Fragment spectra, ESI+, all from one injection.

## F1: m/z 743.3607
351.1411 24 C16H24NaO7+
683.3397 100 C36H52NaO11+ (loss of C2H4O2)
743.3599 52 C38H56NaO13+ (precursor)
Call: Likely Cucurbitacin B 2-O-beta-D-glucoside, CC(=O)OC(C)(C)C=CC(=O)C(C)(O)C1C(O)CC2(C)C3CC=C4C(CC(OC5OC(CO)C(O)C(O)C5O)C(=O)C4(C)C)C3(C)C(=O)CC12C or a close isomer (C38H56O13, [M+Na]+). Eluted at 3.8 min.
Candidates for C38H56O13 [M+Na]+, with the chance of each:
- Cucurbitacin B 2-O-beta-D-glucoside, CC(=O)OC(C)(C)C=CC(=O)C(C)(O)C1C(O)CC2(C)C3CC=C4C(CC(OC5OC(CO)C(O)C(O)C5O)C(=O)C4(C)C)C3(C)C(=O)CC12C: 0.17
- other: 0.83

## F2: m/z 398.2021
85.0284 100 C4H5O2+
97.0283 75 C5H5O2+
109.0284 7 C6H5O2+
111.0801 5 C7H11O+
115.0388 41 C5H7O3+
127.0386 47 C6H7O3+
133.0490 43 C5H9O4+
145.0492 76 C6H9O4+
163.0599 27 C6H11O5+
165.0911 7 C10H13O2+
195.1015 5 C11H15O3+
213.1126 5 C11H17O4+
219.1222 6 C10H19O5+
223.0601 5
241.0706 8
259.0810 9
295.1014 8 C11H19O9+
354.3090 4
Call: [M+NH4]+ of C16H28O10; a weak lead is C=C(C)CCOC1OC(COC2OCC(O)C(O)C2O)C(O)C(O)C1O or something close to it. Eluted at 1.7 min.
Candidates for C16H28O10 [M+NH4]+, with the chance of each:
- C=C(C)CCOC1OC(COC2OCC(O)C(O)C2O)C(O)C(O)C1O: 0.08
- C=C(C)CCOC1OC(COC2OC(CO)C(O)C2O)C(O)C(O)C1O: 0.05
- CCC=CCOC1OC(COC2OCC(O)C(O)C2O)C(O)C(O)C1O: 0.05
- other: 0.82

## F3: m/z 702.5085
81.0699 16 C6H9+
91.0541 5 C7H7+
93.0699 15 C7H9+
95.0854 22 C7H11+
109.1011 7 C8H13+
119.0852 5 C9H11+
121.1008 9 C9H13+
169.0254 14 C4H10O5P+
313.2676 4
573.4866 100 C37H65O4+
Call: [M+NH4]+ of C38H69O8P; a weak lead is CCC=CCC=CCC=CCCCCCCCC(=O)OC(COC(=O)CCCCCCCCCCCCCCC)COP(=O)(O)OC or something close to it. Eluted at 4.8 min.
Candidates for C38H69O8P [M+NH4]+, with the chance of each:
- CCC=CCC=CCC=CCCCCCCCC(=O)OC(COC(=O)CCCCCCCCCCCCCCC)COP(=O)(O)OC: 0.60
- CCC=CCC=CCC=CCCCCCCCC(=O)OCC(COP(=O)(O)OC)OC(=O)CCCCCCCCCCCCCCC (in silico): 0.04
- other: 0.36

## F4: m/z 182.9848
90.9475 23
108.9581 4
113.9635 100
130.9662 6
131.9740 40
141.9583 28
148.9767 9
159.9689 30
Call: Likely iron adduct ion: FeC5H7N2O2+. Eluted at 4.9 min.

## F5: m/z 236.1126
91.0542 11 C7H7+
159.0651 100 C7H11O4+ (loss of C2H7NO2)
Call: Likely triacetin, CC(=O)OCC(COC(C)=O)OC(C)=O (C9H14O6, [M+NH4]+). Eluted at 1.6 min.
Candidates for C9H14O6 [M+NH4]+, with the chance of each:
- triacetin, CC(=O)OCC(COC(C)=O)OC(C)=O: 0.88
- 1,1-diacetyloxypropan-2-yl acetate, CC(=O)OC(C)C(OC(C)=O)OC(C)=O: 0.04
- other: 0.08

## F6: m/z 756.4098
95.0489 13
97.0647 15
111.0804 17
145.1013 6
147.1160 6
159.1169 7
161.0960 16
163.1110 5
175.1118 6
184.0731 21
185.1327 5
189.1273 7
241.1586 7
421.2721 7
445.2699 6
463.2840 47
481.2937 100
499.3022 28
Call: Low-mass fragments fit 159.1169 C12H15+, 147.1160 C11H15+, 145.1013 C11H13+, 111.0804 C7H11O+, 97.0647 C6H9O+, 95.0489 C6H7O+. Eluted at 3.7 min.

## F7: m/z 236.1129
91.0543 19 C7H7+
144.1020 7
159.0652 100 C7H11O4+ (loss of C2H7NO2)
Call: Likely triacetin, CC(=O)OCC(COC(C)=O)OC(C)=O (C9H14O6, [M+NH4]+). Eluted at 1.3 min.
Candidates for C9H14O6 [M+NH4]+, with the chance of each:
- triacetin, CC(=O)OCC(COC(C)=O)OC(C)=O: 0.88
- 1,1-diacetyloxypropan-2-yl acetate, CC(=O)OC(C)C(OC(C)=O)OC(C)=O: 0.04
- other: 0.08

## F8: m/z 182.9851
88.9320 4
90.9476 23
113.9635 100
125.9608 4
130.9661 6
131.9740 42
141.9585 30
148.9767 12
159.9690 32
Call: Reads as inorganic or metal-containing ion. Eluted at 4.8 min.

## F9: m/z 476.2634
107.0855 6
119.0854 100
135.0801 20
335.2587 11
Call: Candidate ion formulas, none certain: C26H38NO7+ (85% of fragment height). Under C26H38NO7+: fragment formulas: 335.2587 C21H35O3+, 135.0801 C9H11O+, 119.0854 C9H11+, 107.0855 C8H11+. Eluted at 4.8 min.

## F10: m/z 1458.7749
97.0651 5 C6H9O+
111.0804 6 C7H11O+
161.0954 9 C11H13O+
189.1268 12 C13H17O+
241.1582 5 C17H21O+
403.2622 4 C28H35O2+
445.2714 10 C30H37O3+
463.2834 34 C30H39O4+
481.2946 100 C30H41O5+
499.3041 47 C30H43O6+
Call: [2M+NH4]+ of C38H56O13; a weak lead is Cucurbitacin B 2-O-beta-D-glucoside, CC(=O)OC(C)(C)C=CC(=O)C(C)(O)C1C(O)CC2(C)C3CC=C4C(CC(OC5OC(CO)C(O)C(O)C5O)C(=O)C4(C)C)C3(C)C(=O)CC12C or something close to it. This ion alone may not settle the call. Eluted at 3.7 min.

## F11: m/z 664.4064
107.0855 13 C8H11+
109.1011 50 C8H13+
145.1013 13 C11H13+
147.1165 20 C11H15+
149.0961 12 C10H13O+
161.1323 11 C12H17+
189.1273 28 C13H17O+
259.1687 16 C17H23O2+
307.2043 12 C22H27O+
325.2163 28 C22H29O2+
343.2271 15 C22H31O3+
367.2251 18 C24H31O3+
385.2373 17 C24H33O4+
407.2932 13 C28H39O2+
423.2882 14 C28H39O3+
425.3043 24 C28H41O3+
449.3044 32
467.3152 100 C30H43O4+
Call: Ion C36H58NO10+, likely [M+NH4]+ of C36H54O10; structure open. Likely class: Steroids and steroid derivatives. Eluted at 4.1 min.
Candidates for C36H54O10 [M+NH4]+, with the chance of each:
- CC(C)=CC1CC(C)(O)C2C(CC3(C)C4CC=C5C(CC(OC6OC(CO)C(O)C(O)C6O)C(=O)C5(C)C)C4(C)C(=O)CC23C)O1 (in silico): 0.12
- other: 0.88

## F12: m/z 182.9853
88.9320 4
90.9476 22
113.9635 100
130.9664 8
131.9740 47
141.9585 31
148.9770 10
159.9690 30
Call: Reads as inorganic or metal-containing ion. Eluted at 4.7 min.

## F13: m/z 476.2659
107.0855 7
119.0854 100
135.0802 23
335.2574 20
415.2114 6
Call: Candidate ion formulas, none certain: C26H38NO7+ (100% of fragment height); C23H42NO7S+ (94% of fragment height). Low-mass fragments fit 135.0802 C9H11O+, 119.0854 C9H11+, 107.0855 C8H11+. Eluted at 4.8 min.

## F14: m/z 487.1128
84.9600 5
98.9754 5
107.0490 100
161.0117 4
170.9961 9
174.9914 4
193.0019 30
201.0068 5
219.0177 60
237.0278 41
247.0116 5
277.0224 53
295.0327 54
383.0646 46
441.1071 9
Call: Candidate ion formulas, none certain: C18H23N4O10S+ (89% of fragment height). Low-mass fragments fit 107.0490 C7H7O+. Eluted at 1.4 min.

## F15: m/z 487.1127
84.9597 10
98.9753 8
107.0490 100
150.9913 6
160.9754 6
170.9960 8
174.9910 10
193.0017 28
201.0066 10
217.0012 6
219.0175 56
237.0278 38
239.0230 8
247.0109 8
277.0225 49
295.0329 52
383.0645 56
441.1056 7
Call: Candidate ion formulas, none certain: C18H23N4O10S+ (93% of fragment height). Low-mass fragments fit 107.0490 C7H7O+. Eluted at 1.6 min.

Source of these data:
Source: Cucumis melo and Bacillus subtilis
MS platform: Q Exactive
Preparation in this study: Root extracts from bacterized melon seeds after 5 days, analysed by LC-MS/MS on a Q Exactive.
Time: 5 days
Setting: root position: extremo
Material: seed root
Genotype: pps knockout
Title: Bacterized roots 3
